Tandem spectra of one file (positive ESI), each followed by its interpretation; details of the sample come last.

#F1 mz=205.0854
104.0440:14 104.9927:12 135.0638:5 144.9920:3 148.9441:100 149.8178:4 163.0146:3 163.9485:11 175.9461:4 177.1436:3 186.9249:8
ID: Tentative composition C12H13O3+. This scan alone may not settle the call. Some main peaks are unassigned, so the spectrum may be mixed. tR 1542 s.

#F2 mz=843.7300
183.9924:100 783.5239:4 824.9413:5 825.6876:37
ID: Probably SM 44:1;O2, C49H99N2O6P, as [M+H]+. This scan alone may not settle the call. Confidence 0.85. tR 1505 s.
Peak formulas, by exact mass: 183.9924: C7H5O4P+•

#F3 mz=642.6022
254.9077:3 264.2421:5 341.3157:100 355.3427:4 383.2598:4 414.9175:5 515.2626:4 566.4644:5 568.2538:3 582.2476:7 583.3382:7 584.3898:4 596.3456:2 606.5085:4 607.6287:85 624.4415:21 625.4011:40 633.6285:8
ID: Tentative composition C39H80NO5+. Some main peaks are unassigned, so the spectrum may be mixed. tR 1500 s.

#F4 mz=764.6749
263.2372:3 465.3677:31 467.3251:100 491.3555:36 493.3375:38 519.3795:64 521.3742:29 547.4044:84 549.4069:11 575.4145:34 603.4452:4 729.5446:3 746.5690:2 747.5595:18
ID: Tentative composition C47H90NO6+. Some main peaks are unassigned, so the spectrum may be mixed. tR 1557 s.

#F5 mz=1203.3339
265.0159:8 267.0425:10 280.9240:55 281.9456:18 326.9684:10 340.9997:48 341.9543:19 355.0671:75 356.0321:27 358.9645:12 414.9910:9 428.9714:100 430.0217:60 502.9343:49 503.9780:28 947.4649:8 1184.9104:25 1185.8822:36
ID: Likely siloxane background ion. This scan alone may not settle the call. Confidence 0.93. tR 1546 s.

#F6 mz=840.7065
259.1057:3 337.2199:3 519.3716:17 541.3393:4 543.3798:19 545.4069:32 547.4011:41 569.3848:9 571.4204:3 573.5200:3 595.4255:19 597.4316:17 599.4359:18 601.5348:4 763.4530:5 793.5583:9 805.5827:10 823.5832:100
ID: Tentative composition C53H94NO6+. Some main peaks are unassigned, so the spectrum may be mixed. tR 1550 s.

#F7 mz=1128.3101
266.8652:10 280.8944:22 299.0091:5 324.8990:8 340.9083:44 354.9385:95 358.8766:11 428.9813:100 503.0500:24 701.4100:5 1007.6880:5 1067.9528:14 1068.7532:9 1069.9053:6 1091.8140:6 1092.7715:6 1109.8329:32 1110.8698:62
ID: Likely siloxane background ion. This scan alone may not settle the call. Confidence 0.93. tR 1530 s.

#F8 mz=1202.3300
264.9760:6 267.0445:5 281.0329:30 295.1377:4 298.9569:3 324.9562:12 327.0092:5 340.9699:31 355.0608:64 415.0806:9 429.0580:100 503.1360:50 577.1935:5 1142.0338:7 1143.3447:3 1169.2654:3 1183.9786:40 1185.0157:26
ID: Likely siloxane background ion. This scan alone may not settle the call. Confidence 0.93. tR 1547 s.

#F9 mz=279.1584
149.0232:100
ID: Likely formula C16H22O4 ([M+H]+, ion C16H23O4+). Confidence 0.82. tR 1534 s.
Structure candidates for C16H22O4 [M+H]+, most likely first: Dibutyl phthalate, CCCCOC(=O)c1ccccc1C(=O)OCCCC (27%); Octyl hydrogen phthalate, CCCCCCCCOC(=O)c1ccccc1C(=O)O (6%); Diisobutyl phthalate, CC(C)COC(=O)c1ccccc1C(=O)OCC(C)C (6%); none of these (61%)
Peak formulas, by exact mass: 149.0232: C8H5O3+ (C8H18O lost)

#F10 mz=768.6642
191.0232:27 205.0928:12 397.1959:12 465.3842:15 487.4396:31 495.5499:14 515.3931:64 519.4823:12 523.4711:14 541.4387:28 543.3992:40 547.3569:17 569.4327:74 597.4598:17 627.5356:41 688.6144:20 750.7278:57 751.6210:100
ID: Tentative composition C53H86NO2+. This scan alone may not settle the call. tR 1553 s.

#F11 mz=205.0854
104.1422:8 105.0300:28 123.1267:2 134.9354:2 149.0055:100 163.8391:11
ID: The ion is C12H13O3+. This scan alone may not settle the call. Some main peaks are unassigned, so the spectrum may be mixed. tR 1511 s.

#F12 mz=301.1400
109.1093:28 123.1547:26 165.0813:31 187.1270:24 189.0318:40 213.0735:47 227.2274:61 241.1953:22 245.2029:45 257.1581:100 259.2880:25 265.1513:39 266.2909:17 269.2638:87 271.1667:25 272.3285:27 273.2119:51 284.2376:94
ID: Tentative composition C16H22NaO4+. This scan alone may not settle the call. tR 1514 s.

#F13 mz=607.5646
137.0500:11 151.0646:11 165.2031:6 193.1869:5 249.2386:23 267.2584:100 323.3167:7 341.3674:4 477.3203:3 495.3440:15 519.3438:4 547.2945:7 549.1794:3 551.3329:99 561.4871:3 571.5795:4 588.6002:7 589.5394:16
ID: The ion is C39H75O4+. This scan alone may not settle the call. Some main peaks are unassigned, so the spectrum may be mixed. tR 1508 s.

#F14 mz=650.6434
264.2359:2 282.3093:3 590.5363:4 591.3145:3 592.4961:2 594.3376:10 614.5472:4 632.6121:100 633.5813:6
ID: Tentatively the lipid Cer 42:0;O3 (C42H85NO4, [M+H-H2O]+). Confidence 0.59. tR 1526 s.

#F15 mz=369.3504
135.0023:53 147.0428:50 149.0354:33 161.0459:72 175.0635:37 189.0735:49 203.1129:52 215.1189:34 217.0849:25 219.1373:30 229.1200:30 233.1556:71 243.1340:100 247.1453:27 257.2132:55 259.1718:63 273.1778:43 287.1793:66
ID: The ion is C27H45+. This scan alone may not settle the call. Some main peaks are unassigned, so the spectrum may be mixed. tR 1511 s.

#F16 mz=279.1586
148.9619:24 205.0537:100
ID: Tentative composition C16H23O4+. Some main peaks are unassigned, so the spectrum may be mixed. tR 1499 s.

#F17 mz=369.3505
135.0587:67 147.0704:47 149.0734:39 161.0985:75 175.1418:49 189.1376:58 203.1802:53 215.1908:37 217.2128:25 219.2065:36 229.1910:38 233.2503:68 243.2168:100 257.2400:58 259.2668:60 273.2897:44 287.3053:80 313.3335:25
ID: Tentative composition C27H45+. This scan alone may not settle the call. Some main peaks are unassigned, so the spectrum may be mixed. tR 1542 s.

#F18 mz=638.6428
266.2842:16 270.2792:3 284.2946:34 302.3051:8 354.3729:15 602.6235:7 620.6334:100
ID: Probably Cer 41:0;O2, C41H83NO3, as [M+H]+. Confidence 0.82. tR 1511 s.
Peak formulas, by exact mass: 620.6334: C41H82NO2+ (H2O lost); 602.6235: C41H80NO+ (2 H2O lost); 354.3729: C23H48NO+; 302.3051: C18H40NO2+; 284.2946: C18H38NO+; 266.2842: C18H36N+

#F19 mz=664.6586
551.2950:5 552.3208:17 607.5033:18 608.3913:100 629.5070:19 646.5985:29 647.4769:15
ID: The ion is C43H86NO3+. This scan alone may not settle the call. Some main peaks are unassigned, so the spectrum may be mixed. tR 1529 s.

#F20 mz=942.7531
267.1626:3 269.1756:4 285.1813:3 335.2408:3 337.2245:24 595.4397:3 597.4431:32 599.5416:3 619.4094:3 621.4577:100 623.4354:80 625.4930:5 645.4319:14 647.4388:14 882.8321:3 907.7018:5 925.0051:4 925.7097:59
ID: Tentative composition C61H100NO6+. tR 1561 s.

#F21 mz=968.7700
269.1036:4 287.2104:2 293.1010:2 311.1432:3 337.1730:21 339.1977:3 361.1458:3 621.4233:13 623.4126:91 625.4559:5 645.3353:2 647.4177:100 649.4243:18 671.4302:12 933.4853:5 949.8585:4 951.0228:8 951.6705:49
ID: Tentative composition C63H102NO6+. This scan alone may not settle the call. tR 1574 s.

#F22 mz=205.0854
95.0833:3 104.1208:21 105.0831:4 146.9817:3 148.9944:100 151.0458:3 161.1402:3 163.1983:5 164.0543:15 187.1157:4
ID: Tentative composition C12H13O3+. This scan alone may not settle the call. Some main peaks are unassigned, so the spectrum may be mixed. tR 1574 s.

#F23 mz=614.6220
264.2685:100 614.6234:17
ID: Probably Cer 42:1;O2, C42H83NO3, as [M+H-2H2O]+. Confidence 0.88. tR 1518 s.
Peak formulas, by exact mass: 614.6234: C42H80NO+ precursor; 264.2685: C18H34N+

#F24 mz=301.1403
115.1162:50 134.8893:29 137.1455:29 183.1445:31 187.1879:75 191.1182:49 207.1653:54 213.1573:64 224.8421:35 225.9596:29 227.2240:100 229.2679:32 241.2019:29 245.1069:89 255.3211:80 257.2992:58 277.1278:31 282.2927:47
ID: Tentative composition C16H22NaO4+. This scan alone may not settle the call. tR 1560 s.

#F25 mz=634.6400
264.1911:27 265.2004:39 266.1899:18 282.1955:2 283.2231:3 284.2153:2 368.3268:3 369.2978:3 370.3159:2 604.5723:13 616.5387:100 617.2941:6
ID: Tentative composition C42H82NO2+. The selected precursor is its M+2 isotope peak. tR 1524 s.

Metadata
Sample origin: Homo sapiens
Instrument: LTQ Velos ETD
Run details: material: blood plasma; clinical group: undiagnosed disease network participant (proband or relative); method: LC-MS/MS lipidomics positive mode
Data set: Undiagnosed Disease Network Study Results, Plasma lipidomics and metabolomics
